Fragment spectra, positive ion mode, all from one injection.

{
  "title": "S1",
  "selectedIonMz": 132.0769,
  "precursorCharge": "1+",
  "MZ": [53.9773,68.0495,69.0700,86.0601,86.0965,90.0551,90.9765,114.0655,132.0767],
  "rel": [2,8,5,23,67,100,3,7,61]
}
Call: Likely Creatine, CN(CC(=O)O)C(=N)N (C4H9N3O2, [M+H]+). Likely class: Carboxylic acids and derivatives. Elutes at 8.6 min.
Fragment ions: 90.0551 = C3H8NO2+ (loss of CH2N2) | 114.0655 = C4H8N3O+ (loss of H2O) | 132.0767 = C4H10N3O2+ precursor
Candidates for C4H9N3O2 [M+H]+, with the chance of each: Creatine, CN(CC(=O)O)C(=N)N: 0.87 | other: 0.13

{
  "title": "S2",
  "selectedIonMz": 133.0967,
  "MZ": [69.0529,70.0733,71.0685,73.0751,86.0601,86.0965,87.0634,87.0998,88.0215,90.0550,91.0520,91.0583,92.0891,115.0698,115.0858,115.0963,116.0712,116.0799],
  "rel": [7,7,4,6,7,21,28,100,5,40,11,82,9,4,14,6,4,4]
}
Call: Losses from the precursor: H2O to 115.0858. Fragments with one fitting formula: 90.0550 C3H8NO2+, 86.0965 C5H12N+, 86.0601 C4H8NO+. Elutes at 8.6 min.

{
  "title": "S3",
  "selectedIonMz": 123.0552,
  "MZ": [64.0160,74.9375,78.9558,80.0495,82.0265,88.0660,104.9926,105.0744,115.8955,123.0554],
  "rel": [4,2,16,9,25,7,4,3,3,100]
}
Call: Ion formula C6H7N2O+; adduct and structure open. Elutes at 8.6 min.

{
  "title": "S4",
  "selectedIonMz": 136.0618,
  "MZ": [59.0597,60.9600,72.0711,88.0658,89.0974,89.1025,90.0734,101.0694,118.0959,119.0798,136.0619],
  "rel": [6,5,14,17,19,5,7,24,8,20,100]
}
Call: Best ion formula, uncertain: C5H6N5+. Elutes at 8.7 min.

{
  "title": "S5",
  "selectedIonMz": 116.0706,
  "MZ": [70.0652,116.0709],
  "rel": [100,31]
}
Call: Likely Proline, O=C(O)C1CCCN1 (C5H9NO2, [M+H]+). Likely class: Carboxylic acids and derivatives. A better scan would help confirm this. Elutes at 8.8 min.
Fragment ions: 70.0652 = C4H8N+ pyrrolinium (proline/pyrrolidine immonium) | 116.0709 = C5H10NO2+ precursor
Candidates for C5H9NO2 [M+H]+, with the chance of each: Proline, O=C(O)C1CCCN1: 0.84 | other: 0.16

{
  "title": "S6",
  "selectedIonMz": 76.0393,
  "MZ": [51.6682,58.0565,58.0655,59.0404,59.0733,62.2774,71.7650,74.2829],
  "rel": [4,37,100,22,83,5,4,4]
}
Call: Best ion formula, uncertain: C2H6NO2+. Some main peaks are unassigned, so the spectrum may be mixed. Elutes at 8.8 min.

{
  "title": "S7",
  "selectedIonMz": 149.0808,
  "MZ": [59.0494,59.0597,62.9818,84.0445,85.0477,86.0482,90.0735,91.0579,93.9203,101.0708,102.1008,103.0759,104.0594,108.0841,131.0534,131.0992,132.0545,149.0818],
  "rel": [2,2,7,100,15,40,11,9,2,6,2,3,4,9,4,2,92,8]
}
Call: Losses from the precursor: NH3 to 132.0545. Fragments with one fitting formula: 101.0708 C4H9N2O+, 84.0445 C4H6NO+. Elutes at 8.9 min.

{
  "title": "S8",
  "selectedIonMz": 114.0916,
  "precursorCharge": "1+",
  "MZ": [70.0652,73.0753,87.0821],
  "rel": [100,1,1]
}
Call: C6H12NO+; most likely C6H11NO as [M+H]+. No structure assigned. Elutes at 9.0 min.
Fragment ions: 70.0652 = C4H8N+ (loss of C2H4O)
Candidates for C6H11NO [M+H]+, with the chance of each: 2,4,5-trimethyl-2,5-dihydro-1,3-oxazole, CC1=NC(C)OC1C: 0.26 | other: 0.74

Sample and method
Species: Mus musculus
MS platform: Q Exactive
Material: bone marrow-derived macrophages
Method: Q Exactive; 13C6-glucose labelling
Study: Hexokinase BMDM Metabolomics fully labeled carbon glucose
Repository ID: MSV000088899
